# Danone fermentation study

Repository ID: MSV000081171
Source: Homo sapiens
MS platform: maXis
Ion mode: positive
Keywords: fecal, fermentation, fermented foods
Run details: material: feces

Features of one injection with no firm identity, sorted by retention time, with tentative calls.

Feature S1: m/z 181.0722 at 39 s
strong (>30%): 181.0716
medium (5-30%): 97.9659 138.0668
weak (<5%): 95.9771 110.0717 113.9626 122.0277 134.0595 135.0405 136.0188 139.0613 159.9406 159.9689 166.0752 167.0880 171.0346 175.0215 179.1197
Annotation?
[M+H]+ of C7H8N4O2; best candidate, uncertain: Theobromine, Cn1cnc2c1c(=O)[nH]c(=O)n2C.

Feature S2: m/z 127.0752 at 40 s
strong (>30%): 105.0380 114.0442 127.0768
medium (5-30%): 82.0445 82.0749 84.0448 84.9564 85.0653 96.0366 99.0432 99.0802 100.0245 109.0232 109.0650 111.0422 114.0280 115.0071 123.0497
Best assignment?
Precursor loses H2O to 109.0650. Low-mass fragments fit 109.0650 C7H9O+, 99.0802 C6H11O+, 85.0653 C5H9O+, 84.0448 C4H6NO+.

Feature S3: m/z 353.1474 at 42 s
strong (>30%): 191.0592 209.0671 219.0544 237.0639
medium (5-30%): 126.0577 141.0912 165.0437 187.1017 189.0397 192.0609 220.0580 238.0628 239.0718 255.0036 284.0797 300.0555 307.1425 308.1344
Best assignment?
Precursor loses CH2O2 to 307.1425. Low-mass fragments fit 141.0912 C8H13O2+.

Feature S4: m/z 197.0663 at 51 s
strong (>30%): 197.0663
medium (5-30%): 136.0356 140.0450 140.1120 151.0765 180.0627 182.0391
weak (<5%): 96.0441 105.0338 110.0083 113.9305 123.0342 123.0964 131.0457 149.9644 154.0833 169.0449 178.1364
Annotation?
Ion formula C7H9N4O3+; adduct and structure open. This scan alone may not settle the call.

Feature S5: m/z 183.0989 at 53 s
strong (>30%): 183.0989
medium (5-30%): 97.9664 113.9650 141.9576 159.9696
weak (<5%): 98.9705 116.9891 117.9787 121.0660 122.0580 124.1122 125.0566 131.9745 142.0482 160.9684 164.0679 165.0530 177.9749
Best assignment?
Reads as inorganic or metal-containing ion.

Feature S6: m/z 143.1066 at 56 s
strong (>30%): 125.0960 [C8H13O+] 143.1067 [C8H15O2+ precursor]
medium (5-30%): 83.0842 85.0651 [C5H9O+] 97.1025 107.0856 [C8H11+]
weak (<5%): 81.0652 83.0488 [C5H7O+] 86.0661 120.0194
Identity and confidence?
C8H15O2+; most likely C8H14O2 as [M+H]+. No structure assigned. This scan alone may not settle the call.
Possible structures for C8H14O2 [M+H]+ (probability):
- gamma-Octanolactone, CCCCC1CCC(=O)O1 (0.31)
- 4-butyloxolan-2-one, CCCCC1COC(=O)C1 (0.06)
- 3,4-diethyloxolan-2-one, CCC1COC(=O)C1CC (0.06)
- not listed (0.57)

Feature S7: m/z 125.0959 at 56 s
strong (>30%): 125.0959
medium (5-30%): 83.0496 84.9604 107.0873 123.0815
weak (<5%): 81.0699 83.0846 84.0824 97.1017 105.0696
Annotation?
Precursor loses CO to 97.1017, C2H2O to 83.0846, C3H6 to 83.0496. Low-mass fragments fit 83.0496 C5H7O+, 81.0699 C6H9+.

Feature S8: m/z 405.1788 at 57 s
strong (>30%): 217.0745 245.0686 [C14H10N2NaO+] 263.0806 [C16H11N2O2+] 359.1732 [C21H24N2NaO2+]
medium (5-30%): 182.0537 185.0834 199.0648 218.0855 218.8723 227.0537 234.0822 264.0876 314.0800 325.1118 360.1719 385.1123 397.1758 403.1728
Which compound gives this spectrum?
Best ion formula, uncertain: C22H26N2NaO4+. This scan alone may not settle the call.

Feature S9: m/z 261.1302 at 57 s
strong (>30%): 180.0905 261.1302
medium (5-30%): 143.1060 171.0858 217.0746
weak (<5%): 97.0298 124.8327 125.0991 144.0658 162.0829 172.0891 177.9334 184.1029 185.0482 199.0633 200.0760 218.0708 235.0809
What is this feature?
Best ion formula, uncertain: C10H22NaO6+. Another ion of the same compound would help confirm this.

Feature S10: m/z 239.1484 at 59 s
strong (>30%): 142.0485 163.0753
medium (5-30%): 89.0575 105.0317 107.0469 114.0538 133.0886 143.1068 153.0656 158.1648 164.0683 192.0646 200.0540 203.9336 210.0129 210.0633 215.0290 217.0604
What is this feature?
Best ion formula, uncertain: C10H23O6+. This scan alone may not settle the call. Much of the strong signal is not assigned to this ion.

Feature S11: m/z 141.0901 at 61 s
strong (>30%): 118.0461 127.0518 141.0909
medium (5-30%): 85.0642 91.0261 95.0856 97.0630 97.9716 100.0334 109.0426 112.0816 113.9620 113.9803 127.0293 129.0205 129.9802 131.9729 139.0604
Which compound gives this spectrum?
Precursor loses CH2O2 to 95.0856. Low-mass fragments fit 95.0856 C7H11+.

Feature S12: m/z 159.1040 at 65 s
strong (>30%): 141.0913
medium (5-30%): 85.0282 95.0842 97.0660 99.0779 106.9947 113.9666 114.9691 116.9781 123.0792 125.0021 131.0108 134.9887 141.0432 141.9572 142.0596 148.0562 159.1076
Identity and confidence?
Not annotated.

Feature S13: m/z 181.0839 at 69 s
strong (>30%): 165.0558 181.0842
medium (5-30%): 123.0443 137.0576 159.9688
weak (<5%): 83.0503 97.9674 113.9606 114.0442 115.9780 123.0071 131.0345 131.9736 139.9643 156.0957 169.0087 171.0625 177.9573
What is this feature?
Best ion formula, uncertain: C8H14NaO3+. Another ion of the same compound would help confirm this.

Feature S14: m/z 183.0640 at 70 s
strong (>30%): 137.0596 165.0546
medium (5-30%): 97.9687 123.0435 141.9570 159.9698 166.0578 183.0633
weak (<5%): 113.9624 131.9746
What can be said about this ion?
Precursor loses CH2O2 to 137.0596, C2H4O2 to 123.0435. Low-mass fragments fit 137.0596 C8H9O2+, 123.0435 C7H7O2+.

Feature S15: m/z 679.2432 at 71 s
strong (>30%): 337.1037 365.1368
medium (5-30%): 285.0604 338.1023 366.1369 416.1017 501.0399 597.9426
weak (<5%): 220.9925 227.9352 315.0789 357.0792 417.0340 429.4269 468.0771 508.1105 [C32H18N3O2S+] 582.0118 640.0458
Best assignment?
Best ion formula, uncertain: C35H35N8O5S+. This scan alone may not settle the call.
Possible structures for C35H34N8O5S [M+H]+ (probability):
- [C-]#[N+]C(=Cc1cc2c(s1)-c1ccc(N(C)CCOC(=O)NCc3ccc(COc4nc(N)nc5nc[nH]c45)cc3)cc1C2(C)C)C(=O)OC (0.10)
- COC(=O)C(C#N)=Cc1cc2c(s1)-c1ccc(N(C)CCOC(=O)NCc3ccc(COc4nc(N)nc5nc[nH]c45)cc3)cc1C2(C)C (0.04)
- not listed (0.86)

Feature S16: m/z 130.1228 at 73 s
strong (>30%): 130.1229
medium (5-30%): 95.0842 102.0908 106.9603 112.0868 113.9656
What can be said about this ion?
C7H16NO+; most likely C7H15NO as [M+H]+. No structure assigned.

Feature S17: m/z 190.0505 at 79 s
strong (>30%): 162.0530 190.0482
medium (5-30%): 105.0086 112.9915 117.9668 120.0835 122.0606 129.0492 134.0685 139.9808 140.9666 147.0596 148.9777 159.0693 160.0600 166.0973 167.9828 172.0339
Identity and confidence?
Ion formula C10H8NO3+; adduct and structure open. This scan alone may not settle the call.

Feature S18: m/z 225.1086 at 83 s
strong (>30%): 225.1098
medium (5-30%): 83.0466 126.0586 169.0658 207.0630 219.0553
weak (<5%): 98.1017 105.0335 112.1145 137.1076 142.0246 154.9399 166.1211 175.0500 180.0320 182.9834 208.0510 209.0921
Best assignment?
Unassigned.

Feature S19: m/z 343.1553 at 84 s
strong (>30%): 163.0744 [C10H11O2+]
medium (5-30%): 105.0347 125.0623 164.0786 241.0340 243.9868 324.1485
weak (<5%): 95.0088 149.0612 149.1302 175.0930 183.0982 225.0055 264.8713 271.0116 305.1663 313.2024 340.8813
Best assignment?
[M+H]+ of C20H22O5; best candidate, uncertain: Di(propylene glycol) dibenzoate, CC(COCC(C)OC(=O)c1ccccc1)OC(=O)c1ccccc1. Class: Benzene and substituted derivatives. This scan alone may not settle the call.
Possible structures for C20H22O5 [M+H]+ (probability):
- Di(propylene glycol) dibenzoate, CC(COCC(C)OC(=O)c1ccccc1)OC(=O)c1ccccc1 (0.53)
- 2-(2-benzoyloxypropoxy)propyl benzoate, CC(COC(=O)c1ccccc1)OCC(C)OC(=O)c1ccccc1 (0.09)
- 3-(3-benzoyloxypropoxy)propyl benzoate, O=C(OCCCOCCCOC(=O)c1ccccc1)c1ccccc1 (0.08)
- 2-(1-benzoyloxypropan-2-yloxy)propyl benzoate, CC(COC(=O)c1ccccc1)OC(C)COC(=O)c1ccccc1 (0.07)
- not listed (0.23)

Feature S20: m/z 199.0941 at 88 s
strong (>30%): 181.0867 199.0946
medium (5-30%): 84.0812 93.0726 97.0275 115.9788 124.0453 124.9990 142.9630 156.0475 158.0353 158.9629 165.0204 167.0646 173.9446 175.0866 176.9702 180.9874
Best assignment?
Unassigned.

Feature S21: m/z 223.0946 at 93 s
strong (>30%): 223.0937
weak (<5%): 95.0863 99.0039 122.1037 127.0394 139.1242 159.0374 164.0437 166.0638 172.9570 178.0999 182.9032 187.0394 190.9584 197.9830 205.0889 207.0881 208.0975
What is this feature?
Best ion formula, uncertain: C10H16NaO4+. This scan alone may not settle the call.

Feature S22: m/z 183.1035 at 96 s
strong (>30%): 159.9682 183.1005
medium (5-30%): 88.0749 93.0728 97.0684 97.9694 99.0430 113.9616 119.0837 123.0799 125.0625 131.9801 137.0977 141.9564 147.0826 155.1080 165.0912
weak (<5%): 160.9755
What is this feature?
Reads as inorganic or metal-containing ion. This scan alone may not settle the call.

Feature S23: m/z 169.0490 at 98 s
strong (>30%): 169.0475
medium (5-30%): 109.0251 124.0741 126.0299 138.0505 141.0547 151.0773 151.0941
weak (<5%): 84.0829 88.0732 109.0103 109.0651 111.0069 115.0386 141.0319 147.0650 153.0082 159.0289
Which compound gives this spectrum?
Precursor loses CO to 141.0547. Low-mass fragments fit 141.0547 C7H9O3+, 115.0386 C5H7O3+, 109.0651 C7H9O+.

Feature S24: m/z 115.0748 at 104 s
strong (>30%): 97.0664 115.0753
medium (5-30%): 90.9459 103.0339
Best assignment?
Ion formula C6H11O2+; adduct and structure open. This scan alone may not settle the call.

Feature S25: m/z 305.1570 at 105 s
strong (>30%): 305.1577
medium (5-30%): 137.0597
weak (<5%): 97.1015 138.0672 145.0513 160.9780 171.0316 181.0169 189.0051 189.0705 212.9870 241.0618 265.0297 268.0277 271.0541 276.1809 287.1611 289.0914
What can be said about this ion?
Ion formula C12H26NaO7+; adduct and structure open. Another ion of the same compound would help confirm this.
